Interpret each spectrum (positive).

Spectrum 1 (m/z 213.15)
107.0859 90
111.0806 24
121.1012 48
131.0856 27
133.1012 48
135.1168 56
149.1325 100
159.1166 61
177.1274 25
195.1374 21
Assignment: Small ions: 159.1166 C12H15+, 149.1325 C11H17+, 135.1168 C10H15+, 111.0806 C7H11O+, 107.0859 C8H11+. No formula scored well. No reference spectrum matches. Elutes at 229 s.

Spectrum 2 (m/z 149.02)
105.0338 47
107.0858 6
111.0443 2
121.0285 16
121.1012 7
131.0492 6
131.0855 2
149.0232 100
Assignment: No formula scored well. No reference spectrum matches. Elutes at 215 s.

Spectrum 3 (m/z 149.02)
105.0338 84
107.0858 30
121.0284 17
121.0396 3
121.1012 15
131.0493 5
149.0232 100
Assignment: No formula scored well. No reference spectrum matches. Elutes at 222 s.

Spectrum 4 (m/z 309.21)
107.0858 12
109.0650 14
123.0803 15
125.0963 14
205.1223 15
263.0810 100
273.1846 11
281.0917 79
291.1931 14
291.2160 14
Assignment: Small ions: 109.0650 C7H9O+, 107.0858 C8H11+. No formula scored well. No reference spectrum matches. Elutes at 201 s.

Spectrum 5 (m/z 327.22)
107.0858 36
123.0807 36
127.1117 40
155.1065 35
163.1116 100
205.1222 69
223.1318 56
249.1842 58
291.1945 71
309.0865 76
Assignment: Small ions: 163.1116 C11H15O+, 127.1117 C8H15O+, 123.0807 C8H11O+, 107.0858 C8H11+. No formula scored well. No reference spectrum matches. Elutes at 207 s.

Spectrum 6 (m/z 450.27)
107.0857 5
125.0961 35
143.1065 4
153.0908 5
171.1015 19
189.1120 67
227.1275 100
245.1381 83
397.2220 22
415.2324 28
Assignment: Small ions: 171.1015 C9H15O3+, 125.0961 C8H13O+, 107.0857 C8H11+. No formula scored well. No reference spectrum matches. Elutes at 231 s.

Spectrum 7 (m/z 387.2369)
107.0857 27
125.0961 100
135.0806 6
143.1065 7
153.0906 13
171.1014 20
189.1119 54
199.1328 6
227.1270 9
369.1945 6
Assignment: Small ions: 171.1014 C9H15O3+, 143.1065 C8H15O2+, 135.0806 C9H11O+, 125.0961 C8H13O+, 107.0857 C8H11+. No formula scored well. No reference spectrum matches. Elutes at 221 s.

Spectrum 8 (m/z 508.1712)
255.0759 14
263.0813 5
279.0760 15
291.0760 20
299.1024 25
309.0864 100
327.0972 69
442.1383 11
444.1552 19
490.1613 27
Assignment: No formula scored well. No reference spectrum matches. Elutes at 198 s.

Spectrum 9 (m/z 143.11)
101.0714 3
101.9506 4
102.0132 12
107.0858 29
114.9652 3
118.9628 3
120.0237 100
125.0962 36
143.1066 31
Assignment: No formula scored well. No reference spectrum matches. Elutes at 194 s.

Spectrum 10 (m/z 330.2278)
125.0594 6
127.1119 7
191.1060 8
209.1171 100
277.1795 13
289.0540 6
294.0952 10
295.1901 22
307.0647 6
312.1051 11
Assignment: Small ions: 127.1119 C8H15O+, 125.0594 C7H9O2+. No formula scored well. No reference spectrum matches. Elutes at 197 s.

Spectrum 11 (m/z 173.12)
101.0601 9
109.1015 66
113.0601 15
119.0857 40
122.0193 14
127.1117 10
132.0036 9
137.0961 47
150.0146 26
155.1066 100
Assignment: Small ions: 119.0857 C9H11+. No formula scored well. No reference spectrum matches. Elutes at 196 s.

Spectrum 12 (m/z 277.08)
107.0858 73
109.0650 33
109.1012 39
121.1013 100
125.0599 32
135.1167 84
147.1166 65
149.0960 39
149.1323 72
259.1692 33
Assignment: Small ions: 125.0599 C7H9O2+, 109.0650 C7H9O+. No formula scored well. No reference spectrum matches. Elutes at 208 s.

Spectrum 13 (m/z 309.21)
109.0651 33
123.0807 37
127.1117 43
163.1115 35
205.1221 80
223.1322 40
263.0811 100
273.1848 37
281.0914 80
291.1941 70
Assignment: Small ions: 109.0651 C7H9O+. No formula scored well. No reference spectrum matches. Elutes at 207 s.

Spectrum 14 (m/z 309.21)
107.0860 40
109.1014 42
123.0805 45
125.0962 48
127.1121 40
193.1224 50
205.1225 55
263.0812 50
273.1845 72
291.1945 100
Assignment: Small ions: 109.1014 C8H13+, 107.0860 C8H11+. No formula scored well. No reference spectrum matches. Elutes at 220 s.

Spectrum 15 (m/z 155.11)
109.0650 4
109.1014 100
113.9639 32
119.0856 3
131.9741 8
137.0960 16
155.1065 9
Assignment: No formula scored well. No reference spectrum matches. Elutes at 214 s.

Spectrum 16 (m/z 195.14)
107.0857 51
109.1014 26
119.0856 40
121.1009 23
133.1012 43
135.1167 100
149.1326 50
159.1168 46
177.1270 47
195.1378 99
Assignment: Small ions: 149.1326 C11H17+, 119.0856 C9H11+, 109.1014 C8H13+, 107.0857 C8H11+. No formula scored well. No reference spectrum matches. Elutes at 214 s.

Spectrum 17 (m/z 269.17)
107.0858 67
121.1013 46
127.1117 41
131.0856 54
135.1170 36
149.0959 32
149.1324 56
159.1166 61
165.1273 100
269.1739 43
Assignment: Small ions: 165.1273 C11H17O+, 149.1324 C11H17+, 149.0959 C10H13O+, 135.1170 C10H15+, 127.1117 C8H15O+, 107.0858 C8H11+. No formula scored well. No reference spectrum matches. Elutes at 208 s.

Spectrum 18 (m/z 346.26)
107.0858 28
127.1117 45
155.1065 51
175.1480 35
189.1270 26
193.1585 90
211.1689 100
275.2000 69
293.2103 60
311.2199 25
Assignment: Small ions: 155.1065 C9H15O2+, 127.1117 C8H15O+, 107.0858 C8H11+. No formula scored well. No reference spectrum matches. Elutes at 201 s.

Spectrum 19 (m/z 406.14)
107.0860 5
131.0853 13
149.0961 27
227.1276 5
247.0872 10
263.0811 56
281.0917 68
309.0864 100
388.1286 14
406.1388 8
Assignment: Small ions: 149.0961 C10H13O+, 131.0853 C10H11+. No formula scored well. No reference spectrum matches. Elutes at 210 s.

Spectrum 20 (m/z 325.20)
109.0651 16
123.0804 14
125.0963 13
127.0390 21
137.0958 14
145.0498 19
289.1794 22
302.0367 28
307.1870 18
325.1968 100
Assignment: Small ions: 137.0958 C9H13O+, 127.0390 C6H7O3+, 125.0963 C8H13O+, 123.0804 C8H11O+, 109.0651 C7H9O+. No formula scored well. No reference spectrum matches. Elutes at 196 s.

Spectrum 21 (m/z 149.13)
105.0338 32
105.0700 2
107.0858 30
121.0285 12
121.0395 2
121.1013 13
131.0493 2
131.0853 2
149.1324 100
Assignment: No formula scored well. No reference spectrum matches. Elutes at 224 s.

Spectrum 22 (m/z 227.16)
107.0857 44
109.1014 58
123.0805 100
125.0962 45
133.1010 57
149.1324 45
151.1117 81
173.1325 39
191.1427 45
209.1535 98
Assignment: No formula scored well. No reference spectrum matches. Elutes at 212 s.

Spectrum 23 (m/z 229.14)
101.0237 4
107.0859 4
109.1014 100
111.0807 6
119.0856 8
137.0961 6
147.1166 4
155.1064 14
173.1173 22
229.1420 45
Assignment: Small ions: 155.1064 C9H15O2+. No formula scored well. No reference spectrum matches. Elutes at 216 s.

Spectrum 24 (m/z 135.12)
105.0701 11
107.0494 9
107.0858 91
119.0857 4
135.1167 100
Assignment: No formula scored well. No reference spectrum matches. Elutes at 206 s.

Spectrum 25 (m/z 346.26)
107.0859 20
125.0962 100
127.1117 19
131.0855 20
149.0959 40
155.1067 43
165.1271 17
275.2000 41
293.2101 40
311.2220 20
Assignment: Small ions: 155.1067 C9H15O2+, 131.0855 C10H11+, 127.1117 C8H15O+, 125.0962 C8H13O+, 107.0859 C8H11+. No formula scored well. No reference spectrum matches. Elutes at 207 s.

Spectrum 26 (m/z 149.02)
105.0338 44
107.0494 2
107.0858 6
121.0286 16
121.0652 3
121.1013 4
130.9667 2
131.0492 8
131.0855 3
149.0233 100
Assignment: No formula scored well. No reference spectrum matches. Elutes at 200 s.

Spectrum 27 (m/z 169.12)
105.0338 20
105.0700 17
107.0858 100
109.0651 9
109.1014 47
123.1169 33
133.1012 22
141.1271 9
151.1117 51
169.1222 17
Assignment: Small ions: 109.0651 C7H9O+. No formula scored well. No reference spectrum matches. Elutes at 203 s.

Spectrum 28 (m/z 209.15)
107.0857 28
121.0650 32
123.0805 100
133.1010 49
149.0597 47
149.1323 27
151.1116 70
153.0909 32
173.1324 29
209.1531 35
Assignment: No formula scored well. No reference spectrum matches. Elutes at 210 s.

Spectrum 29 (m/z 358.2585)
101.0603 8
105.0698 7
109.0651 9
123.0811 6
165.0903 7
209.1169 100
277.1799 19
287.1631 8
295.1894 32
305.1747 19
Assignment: Small ions: 109.0651 C7H9O+, 105.0698 C8H9+, 101.0603 C5H9O2+. No formula scored well. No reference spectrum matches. Elutes at 196 s.

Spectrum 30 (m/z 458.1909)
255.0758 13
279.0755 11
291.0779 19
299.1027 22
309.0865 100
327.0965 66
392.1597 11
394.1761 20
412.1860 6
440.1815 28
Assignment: No formula scored well. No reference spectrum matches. Elutes at 230 s.

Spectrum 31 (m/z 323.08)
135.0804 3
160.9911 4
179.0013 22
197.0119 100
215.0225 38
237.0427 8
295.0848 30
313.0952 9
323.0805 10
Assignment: Likely metal adduct ion. Elutes at 208 s.

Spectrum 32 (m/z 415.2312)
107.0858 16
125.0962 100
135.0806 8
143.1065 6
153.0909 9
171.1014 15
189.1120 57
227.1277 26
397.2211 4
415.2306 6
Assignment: Small ions: 171.1014 C9H15O3+, 143.1065 C8H15O2+, 135.0806 C9H11O+, 125.0962 C8H13O+, 107.0858 C8H11+. No formula scored well. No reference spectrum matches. Elutes at 230 s.

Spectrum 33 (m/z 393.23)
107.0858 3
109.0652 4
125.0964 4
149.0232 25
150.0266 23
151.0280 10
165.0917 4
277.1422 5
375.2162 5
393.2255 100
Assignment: Small ions: 125.0964 C8H13O+, 109.0652 C7H9O+, 107.0858 C8H11+. No formula scored well. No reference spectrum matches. Elutes at 208 s.

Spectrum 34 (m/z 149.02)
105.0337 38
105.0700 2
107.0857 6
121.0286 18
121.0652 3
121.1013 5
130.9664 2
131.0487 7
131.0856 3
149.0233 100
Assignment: No formula scored well. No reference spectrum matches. Elutes at 206 s.

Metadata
Organisms in the study include: Homo sapiens, Felis catus
MS platform: qExactive
Sample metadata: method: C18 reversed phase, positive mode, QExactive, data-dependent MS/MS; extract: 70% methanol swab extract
Dataset: Fermentation Festival Samples GNPS
Tags: Fermentation
MassIVE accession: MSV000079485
